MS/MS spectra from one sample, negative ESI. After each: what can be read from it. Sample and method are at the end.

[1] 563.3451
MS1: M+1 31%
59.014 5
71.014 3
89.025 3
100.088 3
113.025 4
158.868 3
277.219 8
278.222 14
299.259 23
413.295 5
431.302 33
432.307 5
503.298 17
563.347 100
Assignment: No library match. Tentative formulas, best first: C29H47N4O7-, score 0.25. Mass differences fit C5H8O4 to 431.302. Retention 767 s. CE 30.

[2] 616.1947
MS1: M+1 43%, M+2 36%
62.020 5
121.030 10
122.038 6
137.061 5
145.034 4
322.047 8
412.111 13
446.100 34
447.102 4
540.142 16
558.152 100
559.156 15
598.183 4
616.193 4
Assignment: Tentative composition C31H28F2N7O3S-. Retention 768 s. CE 30.
Assigned peaks: 616.193 C31H28F2N7O3S- (precursor) | 598.183 C31H26F2N7O2S- loss of H2O | 558.152 C28H22F2N7O2S- loss of C3H6O | 540.142 C28H20F2N7OS- loss of C3H8O2

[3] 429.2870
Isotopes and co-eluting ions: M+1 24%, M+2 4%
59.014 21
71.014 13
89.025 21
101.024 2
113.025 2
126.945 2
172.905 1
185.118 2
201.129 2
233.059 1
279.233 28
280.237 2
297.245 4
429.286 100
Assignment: Tentative composition C23H41O7-. Retention 769 s. CE 30.
Possible structures for C23H42O7 [M-H]- (probability): CCCCCC=CCC=CCCCCCCCC(=O)OC(O)C(O)C(O)C(O)CO: 0.29 | something else: 0.71
Assigned peaks: 429.286 C23H41O7- (precursor) | 279.233 C18H31O2- | 185.118 C10H17O3- | 113.025 C5H5O3- | 101.024 C4H5O3- | 89.025 C3H5O3- | 71.014 C3H3O2- | 59.014 C2H3O2-

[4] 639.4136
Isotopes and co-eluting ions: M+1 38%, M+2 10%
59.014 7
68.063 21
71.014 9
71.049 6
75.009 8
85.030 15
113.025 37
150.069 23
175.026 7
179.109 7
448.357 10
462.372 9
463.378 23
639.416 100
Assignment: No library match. Tentative formulas, best first: C36H55N4O6-, score 0.13. Retention 772 s. CE 30.

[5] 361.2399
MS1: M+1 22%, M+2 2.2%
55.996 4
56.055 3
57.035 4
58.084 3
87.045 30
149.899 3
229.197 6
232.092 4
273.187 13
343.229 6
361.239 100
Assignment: Ion formula C22H33O4-; adduct and structure open. A better scan would help confirm this. Retention 773 s. CE 30.

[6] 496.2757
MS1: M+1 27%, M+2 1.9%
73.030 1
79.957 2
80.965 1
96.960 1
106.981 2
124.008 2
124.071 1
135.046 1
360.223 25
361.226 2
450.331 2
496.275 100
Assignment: Tentative composition C26H42NO6S-. Retention 774 s. CE 30.
Assigned peaks: 496.275 C26H42NO6S- (precursor) | 360.223 C18H34NO4S- | 124.008 C2H6NO3S- | 106.981 C2H3O3S- | 96.960 HO4S-

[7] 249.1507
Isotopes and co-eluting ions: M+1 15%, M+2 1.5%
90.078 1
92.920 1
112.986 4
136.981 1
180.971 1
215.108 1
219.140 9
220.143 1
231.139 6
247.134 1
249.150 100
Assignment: Tentative composition C15H21O3-. Retention 775 s. CE 30.
Assigned peaks: 249.150 C15H21O3- (precursor) | 231.139 C15H19O2- loss of H2O | 219.140 C14H19O2- loss of CH2O | 215.108 C14H15O2- loss of CH6O

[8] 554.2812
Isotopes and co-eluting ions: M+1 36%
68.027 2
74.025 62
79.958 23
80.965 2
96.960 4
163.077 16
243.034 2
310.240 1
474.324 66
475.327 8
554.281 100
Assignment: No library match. No formula scored well. Mass differences fit SO3 to 474.324. Retention 780 s. CE 30.

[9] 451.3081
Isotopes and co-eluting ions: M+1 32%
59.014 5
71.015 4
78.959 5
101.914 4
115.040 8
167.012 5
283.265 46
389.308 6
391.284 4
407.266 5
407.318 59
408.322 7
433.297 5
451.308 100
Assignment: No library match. Tentative formulas, best first: C25H44N2O3P-, score 0.08. Mass differences fit CO2 to 407.318. Retention 781 s. CE 30.

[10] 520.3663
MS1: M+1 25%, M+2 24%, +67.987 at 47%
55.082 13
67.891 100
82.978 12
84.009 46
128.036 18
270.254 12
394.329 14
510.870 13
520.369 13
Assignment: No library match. No formula scored well. Retention 783 s. CE 30.

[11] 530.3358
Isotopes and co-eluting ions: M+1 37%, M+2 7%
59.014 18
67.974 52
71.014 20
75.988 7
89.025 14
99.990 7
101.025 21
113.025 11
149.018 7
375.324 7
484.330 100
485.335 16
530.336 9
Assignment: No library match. No formula scored well. Mass differences fit CH2O2 to 484.330. Retention 788 s. CE 30.

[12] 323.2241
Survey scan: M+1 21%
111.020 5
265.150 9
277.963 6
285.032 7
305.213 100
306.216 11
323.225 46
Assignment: Likely formula C19H32O4 ([M-H]-, ion C19H31O4-). A better scan would help confirm this. Retention 792 s. CE 30.
Possible structures for C19H32O4 [M-H]- (probability): Protolichesterinic acid, C=C1C(=O)OC(CCCCCCCCCCCCC)C1C(=O)O: 0.13 | 4-hydroxy-6-(14-hydroxytetradecyl)-pyran-2-one, O=c1cc(O)cc(CCCCCCCCCCCCCCO)o1: 0.07 | something else: 0.80
Assigned peaks: 323.225 C19H31O4- (precursor) | 305.213 C19H29O3- loss of H2O

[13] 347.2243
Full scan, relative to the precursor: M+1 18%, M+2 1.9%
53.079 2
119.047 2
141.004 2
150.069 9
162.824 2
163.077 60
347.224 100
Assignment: Tentatively 7'-Carboxy-alpha-chromanol, Cc1c(C)c2c(c(C)c1O)CCC(C)(CCCC(C)CCC(=O)O)O2 (C21H32O4, [M-H]-). Likely class: Benzopyrans. A better scan would help confirm this. Retention 793 s. CE 30.
Possible structures for C21H32O4 [M-H]- (probability): 7'-Carboxy-alpha-chromanol, Cc1c(C)c2c(c(C)c1O)CCC(C)(CCCC(C)CCC(=O)O)O2: 0.59 | something else: 0.41
Assigned peaks: 347.224 C21H31O4- (precursor) | 163.077 C10H11O2- | 150.069 C9H10O2-•

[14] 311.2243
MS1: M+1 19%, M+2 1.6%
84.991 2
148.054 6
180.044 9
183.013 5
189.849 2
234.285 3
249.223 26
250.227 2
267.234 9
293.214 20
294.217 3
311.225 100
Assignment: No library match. No formula scored well. Mass differences fit H2O to 293.214, CO2 to 267.234. Retention 795 s. CE 30.

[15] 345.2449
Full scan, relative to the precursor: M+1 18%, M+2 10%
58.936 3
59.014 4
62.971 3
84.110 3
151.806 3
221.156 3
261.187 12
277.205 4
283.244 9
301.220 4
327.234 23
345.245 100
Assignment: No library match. No formula scored well. Mass differences fit H2O to 327.234. Retention 806 s. CE 30.

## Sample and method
Instrument: Thermo Scientific Q Exactive Plus
